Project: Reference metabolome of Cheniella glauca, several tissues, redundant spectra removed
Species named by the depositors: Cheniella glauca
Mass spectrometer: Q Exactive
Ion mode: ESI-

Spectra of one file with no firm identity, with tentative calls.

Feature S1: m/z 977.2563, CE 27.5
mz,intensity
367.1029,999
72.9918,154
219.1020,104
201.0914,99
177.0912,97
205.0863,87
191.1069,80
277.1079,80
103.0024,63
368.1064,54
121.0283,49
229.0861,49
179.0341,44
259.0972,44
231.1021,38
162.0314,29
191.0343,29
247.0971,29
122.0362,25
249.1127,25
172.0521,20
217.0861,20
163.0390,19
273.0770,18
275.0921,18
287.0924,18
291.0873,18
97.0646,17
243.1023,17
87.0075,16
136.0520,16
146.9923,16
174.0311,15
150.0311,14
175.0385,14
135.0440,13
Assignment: Best ion formula, uncertain: C44H49O25-.
Peak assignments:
177.0912 C11H13O2-
179.0341 C9H7O4-
191.1069 C12H15O2-
201.0914 C13H13O2-
205.0863 C12H13O3-
219.1020 C13H15O3-
229.0861 C14H13O3-
259.0972 C15H15O4-
277.1079 C15H17O5-
367.1029 C17H19O9-

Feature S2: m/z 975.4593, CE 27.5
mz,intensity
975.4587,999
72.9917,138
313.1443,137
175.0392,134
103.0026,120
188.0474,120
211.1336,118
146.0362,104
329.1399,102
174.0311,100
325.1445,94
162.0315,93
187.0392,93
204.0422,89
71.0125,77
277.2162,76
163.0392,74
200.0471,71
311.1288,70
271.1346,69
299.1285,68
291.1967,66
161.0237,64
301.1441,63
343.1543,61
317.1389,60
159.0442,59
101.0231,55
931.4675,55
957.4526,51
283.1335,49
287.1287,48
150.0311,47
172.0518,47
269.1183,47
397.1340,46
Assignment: Low-mass fragments fit 150.0311 C6H4N3O2-. Formula: undetermined. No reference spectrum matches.

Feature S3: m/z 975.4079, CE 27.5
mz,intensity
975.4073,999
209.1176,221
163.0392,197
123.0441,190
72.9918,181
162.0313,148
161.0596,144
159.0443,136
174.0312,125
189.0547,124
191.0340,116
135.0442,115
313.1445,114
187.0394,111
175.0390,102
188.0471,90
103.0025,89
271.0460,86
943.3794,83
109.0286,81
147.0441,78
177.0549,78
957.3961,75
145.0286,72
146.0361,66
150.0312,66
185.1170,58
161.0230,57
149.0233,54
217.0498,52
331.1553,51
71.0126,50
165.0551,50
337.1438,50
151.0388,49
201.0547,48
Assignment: Precursor loses H2O to 957.3961. Low-mass fragments fit 150.0312 C6H4N3O2-. Formula: undetermined. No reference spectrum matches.

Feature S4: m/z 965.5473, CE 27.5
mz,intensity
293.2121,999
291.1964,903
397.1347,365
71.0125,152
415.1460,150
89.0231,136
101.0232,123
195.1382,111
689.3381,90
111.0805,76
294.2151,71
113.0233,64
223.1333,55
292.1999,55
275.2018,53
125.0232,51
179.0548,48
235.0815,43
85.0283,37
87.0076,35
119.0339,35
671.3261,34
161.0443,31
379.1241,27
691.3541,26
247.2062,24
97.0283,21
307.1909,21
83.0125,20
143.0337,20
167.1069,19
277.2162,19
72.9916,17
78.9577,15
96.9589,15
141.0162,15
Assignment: Best ion formula, uncertain: C51H81O17-.
Peak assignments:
195.1382 C12H19O2-
223.1333 C13H19O3-
235.0815 C9H15O7-
275.2018 C18H27O2-
291.1964 C18H27O3-
293.2121 C18H29O3-
397.1347 C15H25O12-
415.1460 C15H27O13-
689.3381 C33H53O15-

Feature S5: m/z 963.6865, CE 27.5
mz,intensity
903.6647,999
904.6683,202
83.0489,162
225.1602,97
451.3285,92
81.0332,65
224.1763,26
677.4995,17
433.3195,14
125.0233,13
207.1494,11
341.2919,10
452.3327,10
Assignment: Tentatively O=C1CCCCC(=O)NCCCCCCNC(=O)CCCCC(=O)NCCCCCCNC(=O)CCCCC(=O)NCCCCCCNC(=O)CCCCC(=O)NCCCCCCN1 (C48H88N8O8, [M+CH3COO]-).
Peak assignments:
225.1602 C12H21N2O2-
903.6647 C48H87N8O8- (loss of C2H4O2)
Structure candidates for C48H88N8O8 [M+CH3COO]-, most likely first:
O=C1CCCCC(=O)NCCCCCCNC(=O)CCCCC(=O)NCCCCCCNC(=O)CCCCC(=O)NCCCCCCNC(=O)CCCCC(=O)NCCCCCCN1 (68%)
other (32%)

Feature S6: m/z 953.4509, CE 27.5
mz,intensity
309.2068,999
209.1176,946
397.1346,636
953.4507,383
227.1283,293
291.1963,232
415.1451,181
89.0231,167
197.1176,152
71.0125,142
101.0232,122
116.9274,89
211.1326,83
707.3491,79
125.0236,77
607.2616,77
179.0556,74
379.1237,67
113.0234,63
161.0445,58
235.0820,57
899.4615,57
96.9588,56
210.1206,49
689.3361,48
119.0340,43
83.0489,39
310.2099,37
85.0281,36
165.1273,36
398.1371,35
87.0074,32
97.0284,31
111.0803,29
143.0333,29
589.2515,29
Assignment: Best ion formula, uncertain: C45H74ClO19-.
Peak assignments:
113.0234 C5H5O3-
125.0236 C6H5O3-
179.0556 C6H11O6-
197.1176 C11H17O3-
209.1176 C12H17O3-
227.1283 C12H19O4-
235.0820 C9H15O7-
291.1963 C18H27O3-
309.2068 C18H29O4-
379.1237 C15H23O11-
397.1346 C15H25O12-
415.1451 C15H27O13-
607.2616 C27H43O15-
707.3491 C33H55O16-
953.4507 C45H74ClO19- (precursor)

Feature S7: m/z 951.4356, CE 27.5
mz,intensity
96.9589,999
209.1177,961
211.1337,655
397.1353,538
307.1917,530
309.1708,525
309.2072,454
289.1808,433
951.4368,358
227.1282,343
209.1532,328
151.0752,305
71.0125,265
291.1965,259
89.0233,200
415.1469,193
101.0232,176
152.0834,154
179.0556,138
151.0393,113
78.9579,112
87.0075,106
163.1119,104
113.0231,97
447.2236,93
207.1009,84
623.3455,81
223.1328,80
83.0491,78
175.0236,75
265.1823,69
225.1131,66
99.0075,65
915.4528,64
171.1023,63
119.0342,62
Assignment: Low-mass fragments fit 171.1023 C9H15O3-, 152.0834 C7H10N3O-. Formula: undetermined. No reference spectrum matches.

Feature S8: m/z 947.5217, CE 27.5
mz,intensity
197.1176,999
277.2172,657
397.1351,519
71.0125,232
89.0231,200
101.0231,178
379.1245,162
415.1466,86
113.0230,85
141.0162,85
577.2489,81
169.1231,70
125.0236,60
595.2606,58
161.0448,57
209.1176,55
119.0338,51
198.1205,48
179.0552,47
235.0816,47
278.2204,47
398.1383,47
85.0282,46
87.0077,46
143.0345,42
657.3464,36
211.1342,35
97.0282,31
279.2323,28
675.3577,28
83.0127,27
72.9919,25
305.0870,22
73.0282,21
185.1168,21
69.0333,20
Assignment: Best ion formula, uncertain: C47H79O19-.
Peak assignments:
125.0236 C6H5O3-
143.0345 C6H7O4-
161.0448 C6H9O5-
169.1231 C10H17O2-
179.0552 C6H11O6-
197.1176 C11H17O3-
209.1176 C12H17O3-
235.0816 C9H15O7-
277.2172 C18H29O2-
379.1245 C15H23O11-
397.1351 C15H25O12-
415.1466 C15H27O13-
577.2489 C26H41O14-
595.2606 C26H43O15-

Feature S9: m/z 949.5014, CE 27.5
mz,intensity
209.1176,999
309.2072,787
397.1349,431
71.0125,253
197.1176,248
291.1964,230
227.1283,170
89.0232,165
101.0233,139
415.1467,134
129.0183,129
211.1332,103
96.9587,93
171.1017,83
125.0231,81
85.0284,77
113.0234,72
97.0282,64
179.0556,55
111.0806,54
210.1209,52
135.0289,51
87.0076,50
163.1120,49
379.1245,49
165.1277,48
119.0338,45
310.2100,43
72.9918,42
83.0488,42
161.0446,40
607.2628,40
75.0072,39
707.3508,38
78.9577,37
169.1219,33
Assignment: Best ion formula, uncertain: C46H77O20-.
Peak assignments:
111.0806 C7H11O-
113.0234 C5H5O3-
135.0289 C4H7O5-
161.0446 C6H9O5-
163.1120 C11H15O-
165.1277 C11H17O-
171.1017 C9H15O3-
179.0556 C6H11O6-
197.1176 C11H17O3-
209.1176 C12H17O3-
211.1332 C12H19O3-
227.1283 C12H19O4-
291.1964 C18H27O3-
309.2072 C18H29O4-
379.1245 C15H23O11-
397.1349 C15H25O12-
415.1467 C15H27O13-

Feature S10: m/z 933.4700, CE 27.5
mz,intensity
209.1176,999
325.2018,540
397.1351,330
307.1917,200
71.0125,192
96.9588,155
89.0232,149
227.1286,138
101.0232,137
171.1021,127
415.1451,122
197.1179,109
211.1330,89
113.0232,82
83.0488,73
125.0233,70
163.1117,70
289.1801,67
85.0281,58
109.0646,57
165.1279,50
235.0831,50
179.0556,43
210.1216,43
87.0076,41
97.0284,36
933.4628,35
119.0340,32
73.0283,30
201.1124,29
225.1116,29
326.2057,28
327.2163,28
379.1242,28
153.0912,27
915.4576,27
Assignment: C45H73O20-; most likely C45H74O20 as [M-H]-. No structure assigned.
Peak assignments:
165.1279 C11H17O-
171.1021 C9H15O3-
179.0556 C6H11O6-
197.1179 C11H17O3-
209.1176 C12H17O3-
211.1330 C12H19O3-
227.1286 C12H19O4-
235.0831 C9H15O7-
289.1801 C18H25O3-
307.1917 C18H27O4-
325.2018 C18H29O5-
397.1351 C15H25O12-
415.1451 C15H27O13-
933.4628 C45H73O20- (precursor)

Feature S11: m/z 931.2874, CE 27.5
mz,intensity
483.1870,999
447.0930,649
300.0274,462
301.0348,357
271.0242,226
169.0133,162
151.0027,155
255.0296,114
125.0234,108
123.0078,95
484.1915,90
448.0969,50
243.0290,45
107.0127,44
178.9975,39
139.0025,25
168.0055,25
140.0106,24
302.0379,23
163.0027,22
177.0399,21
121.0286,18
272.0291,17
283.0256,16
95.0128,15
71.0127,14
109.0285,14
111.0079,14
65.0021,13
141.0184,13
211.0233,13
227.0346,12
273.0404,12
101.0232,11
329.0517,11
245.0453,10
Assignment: Best ion formula, uncertain: C44H51O22-.
Peak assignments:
169.0133 C7H5O5-
243.0290 C13H7O5-
300.0274 C15H8O7-•
301.0348 C15H9O7-
447.0930 C21H19O11-
483.1870 C23H31O11-

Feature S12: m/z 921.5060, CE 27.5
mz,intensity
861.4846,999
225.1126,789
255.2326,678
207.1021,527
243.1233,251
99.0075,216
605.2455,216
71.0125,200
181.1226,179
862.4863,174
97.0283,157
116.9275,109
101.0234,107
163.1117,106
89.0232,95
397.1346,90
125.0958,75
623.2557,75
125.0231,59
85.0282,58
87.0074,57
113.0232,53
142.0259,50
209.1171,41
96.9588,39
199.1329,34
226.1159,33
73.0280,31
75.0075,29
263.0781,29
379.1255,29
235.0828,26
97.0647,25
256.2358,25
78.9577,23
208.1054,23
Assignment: Best ion formula, uncertain: C45H77O19-.
Peak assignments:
181.1226 C11H17O2-
207.1021 C12H15O3-
225.1126 C12H17O4-
243.1233 C12H19O5-
255.2326 C16H31O2-
397.1346 C15H25O12-
605.2455 C27H41O15-
623.2557 C27H43O16-
861.4846 C43H73O17- (loss of C2H4O2)

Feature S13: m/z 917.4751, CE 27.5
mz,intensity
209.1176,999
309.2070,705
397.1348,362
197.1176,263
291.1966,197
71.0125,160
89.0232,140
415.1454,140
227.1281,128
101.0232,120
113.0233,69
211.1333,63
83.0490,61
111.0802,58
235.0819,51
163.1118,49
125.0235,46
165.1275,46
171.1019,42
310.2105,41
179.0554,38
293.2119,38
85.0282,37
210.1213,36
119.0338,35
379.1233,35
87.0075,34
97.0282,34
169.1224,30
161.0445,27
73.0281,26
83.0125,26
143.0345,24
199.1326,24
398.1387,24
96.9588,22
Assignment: Best ion formula, uncertain: C45H73O19-.
Peak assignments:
125.0235 C6H5O3-
171.1019 C9H15O3-
197.1176 C11H17O3-
209.1176 C12H17O3-
211.1333 C12H19O3-
227.1281 C12H19O4-
235.0819 C9H15O7-
291.1966 C18H27O3-
309.2070 C18H29O4-
397.1348 C15H25O12-
415.1454 C15H27O13-

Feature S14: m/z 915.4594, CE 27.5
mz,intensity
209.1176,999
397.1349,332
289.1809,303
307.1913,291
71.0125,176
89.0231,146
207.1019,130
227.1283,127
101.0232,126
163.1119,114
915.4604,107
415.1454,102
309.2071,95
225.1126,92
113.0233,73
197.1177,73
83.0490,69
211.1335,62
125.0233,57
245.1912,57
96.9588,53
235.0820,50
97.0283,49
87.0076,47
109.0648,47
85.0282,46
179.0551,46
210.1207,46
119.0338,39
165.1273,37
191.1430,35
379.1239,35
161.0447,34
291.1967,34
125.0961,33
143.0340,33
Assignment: Best ion formula, uncertain: C45H71O19-.
Peak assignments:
163.1119 C11H15O-
197.1177 C11H17O3-
207.1019 C12H15O3-
209.1176 C12H17O3-
211.1335 C12H19O3-
225.1126 C12H17O4-
227.1283 C12H19O4-
235.0820 C9H15O7-
245.1912 C17H25O-
289.1809 C18H25O3-
307.1913 C18H27O4-
309.2071 C18H29O4-
397.1349 C15H25O12-
415.1454 C15H27O13-
915.4604 C45H71O19- (precursor)

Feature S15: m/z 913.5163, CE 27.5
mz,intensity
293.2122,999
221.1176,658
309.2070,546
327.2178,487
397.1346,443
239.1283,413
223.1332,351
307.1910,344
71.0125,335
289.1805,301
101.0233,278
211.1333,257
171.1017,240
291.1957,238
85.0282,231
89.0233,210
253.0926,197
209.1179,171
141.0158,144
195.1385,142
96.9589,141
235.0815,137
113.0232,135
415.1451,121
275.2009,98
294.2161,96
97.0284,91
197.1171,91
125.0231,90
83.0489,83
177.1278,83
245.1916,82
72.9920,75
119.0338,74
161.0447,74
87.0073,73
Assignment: Best ion formula, uncertain: C47H77O17-.
Peak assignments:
161.0447 C6H9O5-
171.1017 C9H15O3-
177.1278 C12H17O-
195.1385 C12H19O2-
209.1179 C12H17O3-
211.1333 C12H19O3-
221.1176 C13H17O3-
223.1332 C13H19O3-
235.0815 C9H15O7-
239.1283 C13H19O4-
245.1916 C17H25O-
253.0926 C9H17O8-
275.2009 C18H27O2-
289.1805 C18H25O3-
291.1957 C18H27O3-
293.2122 C18H29O3-
307.1910 C18H27O4-
309.2070 C18H29O4-
327.2178 C18H31O5-
397.1346 C15H25O12-
415.1451 C15H27O13-

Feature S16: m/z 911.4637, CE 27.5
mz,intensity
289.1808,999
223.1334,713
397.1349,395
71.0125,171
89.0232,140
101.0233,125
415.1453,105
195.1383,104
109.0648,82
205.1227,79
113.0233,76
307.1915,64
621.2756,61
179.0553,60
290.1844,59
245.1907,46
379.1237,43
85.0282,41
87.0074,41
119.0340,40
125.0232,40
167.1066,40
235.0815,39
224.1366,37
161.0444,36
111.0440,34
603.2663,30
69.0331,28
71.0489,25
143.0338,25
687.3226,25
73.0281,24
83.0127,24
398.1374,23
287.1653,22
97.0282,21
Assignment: Best ion formula, uncertain: C46H71O18-.
Peak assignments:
179.0553 C6H11O6-
195.1383 C12H19O2-
205.1227 C13H17O2-
223.1334 C13H19O3-
245.1907 C17H25O-
289.1808 C18H25O3-
307.1915 C18H27O4-
379.1237 C15H23O11-
397.1349 C15H25O12-
415.1453 C15H27O13-
621.2756 C28H45O15-
